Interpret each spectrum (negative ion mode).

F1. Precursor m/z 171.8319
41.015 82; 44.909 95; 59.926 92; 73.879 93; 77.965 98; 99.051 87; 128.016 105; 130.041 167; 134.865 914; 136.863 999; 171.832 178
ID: Reads as inorganic or metal-containing ion. This scan alone may not settle the call. Observed at 4 s. Collision energy 77.

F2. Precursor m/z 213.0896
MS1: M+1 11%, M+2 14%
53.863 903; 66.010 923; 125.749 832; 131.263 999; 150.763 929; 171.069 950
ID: The ion is C10H9N6-. This scan alone may not settle the call. Observed at 5 s. Collision energy 77.

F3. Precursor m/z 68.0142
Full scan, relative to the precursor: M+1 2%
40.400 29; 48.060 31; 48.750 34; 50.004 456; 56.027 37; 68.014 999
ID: Ion C3H2NO-, likely [M-H]- of C3H3NO; structure open. Observed at 7 s. Collision energy 77.
Peak assignments: m/z 50.004 C3N- loss of H2O; m/z 68.014 precursor
Chance of each structure for C3H3NO [M-H]-: 2-aminocycloprop-2-en-1-one, Nc1cc1=O 0.07; Propiolamide, C#CC(N)=O 0.05; 2-hydroxyprop-2-enenitrile, C=C(O)C#N 0.04; other 0.84

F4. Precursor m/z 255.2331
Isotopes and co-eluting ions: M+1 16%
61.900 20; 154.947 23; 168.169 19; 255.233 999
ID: The ion is C16H31O2-. Observed at 6 s. Collision energy 77.

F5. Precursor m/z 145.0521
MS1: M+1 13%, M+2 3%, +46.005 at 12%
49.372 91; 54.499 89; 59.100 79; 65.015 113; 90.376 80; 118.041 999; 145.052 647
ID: Ion C7H5N4-, likely [M-H]- of C7H6N4; structure open. Observed at 7 s. Collision energy 77.
Peak assignments: m/z 65.015 C3HN2- loss of C4H4N2; m/z 118.041 C6H4N3- loss of HCN; m/z 145.052 precursor

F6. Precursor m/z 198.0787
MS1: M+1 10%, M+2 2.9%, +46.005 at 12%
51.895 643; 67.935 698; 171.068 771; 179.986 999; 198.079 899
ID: The ion is C10H8N5-. This scan alone may not settle the call. Some main peaks are unassigned, so the spectrum may be mixed. Observed at 5 s. Collision energy 77.

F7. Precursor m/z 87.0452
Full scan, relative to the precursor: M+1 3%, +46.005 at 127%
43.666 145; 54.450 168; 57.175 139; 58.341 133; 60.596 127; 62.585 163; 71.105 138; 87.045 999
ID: Tentative composition C4H7O2-. This scan alone may not settle the call. Some main peaks are unassigned, so the spectrum may be mixed. Observed at 5 s. Collision energy 77.

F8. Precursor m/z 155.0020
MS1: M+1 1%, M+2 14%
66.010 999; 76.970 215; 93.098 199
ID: Tentative composition C3H7O5S-. This scan alone may not settle the call. Observed at 2 s. Collision energy 77.

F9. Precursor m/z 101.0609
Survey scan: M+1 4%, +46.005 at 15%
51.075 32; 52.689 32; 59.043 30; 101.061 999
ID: The ion is C5H9O2-. This scan alone may not settle the call. Observed at 6 s. Collision energy 77.

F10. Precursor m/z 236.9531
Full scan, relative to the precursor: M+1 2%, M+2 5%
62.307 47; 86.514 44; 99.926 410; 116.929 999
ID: Reads as inorganic or metal-containing ion. This scan alone may not settle the call. Observed at 3 s. Collision energy 77.

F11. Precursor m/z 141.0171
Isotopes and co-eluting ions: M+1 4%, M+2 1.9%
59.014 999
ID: Tentative composition C4H6NaO4-. Another ion of the same compound would help confirm this. Observed at 6 s. Collision energy 77.
Peak assignments: m/z 59.014 C2H3O2- loss of C2H3NaO2

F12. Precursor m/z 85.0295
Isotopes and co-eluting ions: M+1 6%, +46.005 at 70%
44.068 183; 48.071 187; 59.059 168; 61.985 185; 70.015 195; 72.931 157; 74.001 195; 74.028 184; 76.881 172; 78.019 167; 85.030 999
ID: Tentative composition C4H5O2-. Some main peaks are unassigned, so the spectrum may be mixed. Observed at 7 s. Collision energy 77.

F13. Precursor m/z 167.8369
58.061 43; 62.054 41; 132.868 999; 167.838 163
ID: Reads as inorganic or metal-containing ion. Observed at 2 s. Collision energy 77.

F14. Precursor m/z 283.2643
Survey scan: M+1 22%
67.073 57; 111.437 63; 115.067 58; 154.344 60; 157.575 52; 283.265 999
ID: The ion is C18H35O2-. This scan alone may not settle the call. Observed at 7 s. Collision energy 77.

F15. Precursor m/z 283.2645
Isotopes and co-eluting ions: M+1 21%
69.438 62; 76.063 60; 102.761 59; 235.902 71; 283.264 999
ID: The ion is C18H35O2-. This scan alone may not settle the call. Observed at 3 s. Collision energy 77.

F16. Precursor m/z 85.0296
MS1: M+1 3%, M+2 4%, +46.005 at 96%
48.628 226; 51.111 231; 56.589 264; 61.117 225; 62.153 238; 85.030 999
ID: Tentative composition C4H5O2-. This scan alone may not settle the call. Some main peaks are unassigned, so the spectrum may be mixed. Observed at 4 s. Collision energy 77.

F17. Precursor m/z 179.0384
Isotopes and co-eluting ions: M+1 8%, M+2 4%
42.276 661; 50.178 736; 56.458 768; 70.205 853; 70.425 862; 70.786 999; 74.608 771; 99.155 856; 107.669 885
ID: Tentative composition C6H11O4S-. This scan alone may not settle the call. Some main peaks are unassigned, so the spectrum may be mixed. Observed at 7 s. Collision energy 77.

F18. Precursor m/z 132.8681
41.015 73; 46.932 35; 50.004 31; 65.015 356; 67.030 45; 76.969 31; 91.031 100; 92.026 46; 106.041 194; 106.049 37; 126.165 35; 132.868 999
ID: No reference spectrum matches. No formula scored well. Observed at 3 s. Collision energy 77.

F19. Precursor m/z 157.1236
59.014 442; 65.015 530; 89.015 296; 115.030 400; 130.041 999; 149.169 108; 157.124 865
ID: Ion C9H17O2-, likely [M-H]- of C9H18O2; structure open. Some main peaks are unassigned, so the spectrum may be mixed. The spectrum may be mixed. Observed at 4 s. Collision energy 77.

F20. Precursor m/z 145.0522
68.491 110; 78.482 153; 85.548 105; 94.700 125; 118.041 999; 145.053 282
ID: Ion C7H5N4-, likely [M-H]- of C7H6N4; structure open. This scan alone may not settle the call. Observed at 4 s. Collision energy 77.
Peak assignments: m/z 118.041 C6H4N3- loss of HCN; m/z 145.053 precursor

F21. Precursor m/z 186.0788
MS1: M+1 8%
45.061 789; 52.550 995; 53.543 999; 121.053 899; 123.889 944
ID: Tentative composition C9H8N5-. Some main peaks are unassigned, so the spectrum may be mixed. Observed at 8 s. Collision energy 77.

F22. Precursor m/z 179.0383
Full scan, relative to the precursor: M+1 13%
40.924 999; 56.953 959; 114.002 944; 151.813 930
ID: Reads as inorganic or metal-containing ion. Observed at 4 s. Collision energy 77.

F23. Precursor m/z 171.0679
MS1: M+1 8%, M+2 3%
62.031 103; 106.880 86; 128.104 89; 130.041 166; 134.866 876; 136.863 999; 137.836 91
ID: The ion is C9H7N4-. This scan alone may not settle the call. Some main peaks are unassigned, so the spectrum may be mixed. Observed at 5 s. Collision energy 77.

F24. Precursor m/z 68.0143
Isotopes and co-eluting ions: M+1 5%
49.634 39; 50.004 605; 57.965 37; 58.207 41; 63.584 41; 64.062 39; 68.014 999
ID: Ion C3H2NO-, likely [M-H]- of C3H3NO; structure open. Observed at 4 s. Collision energy 77.
Peak assignments: m/z 50.004 C3N- loss of H2O; m/z 68.014 precursor
Chance of each structure for C3H3NO [M-H]-: 2-aminocycloprop-2-en-1-one, Nc1cc1=O 0.07; Propiolamide, C#CC(N)=O 0.06; 2-hydroxyprop-2-enenitrile, C=C(O)C#N 0.04; other 0.83

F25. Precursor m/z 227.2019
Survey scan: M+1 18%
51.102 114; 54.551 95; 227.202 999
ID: The ion is C14H27O2-. This scan alone may not settle the call. Observed at 4 s. Collision energy 77.

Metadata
Organism: Escherichia coli
Acquired on: Thermo Orbitrap Exploris 240
Sample metadata: dose: 4x MIC; time: 4 h; strain: clinical isolate; material: bacterial cell pellet
Study: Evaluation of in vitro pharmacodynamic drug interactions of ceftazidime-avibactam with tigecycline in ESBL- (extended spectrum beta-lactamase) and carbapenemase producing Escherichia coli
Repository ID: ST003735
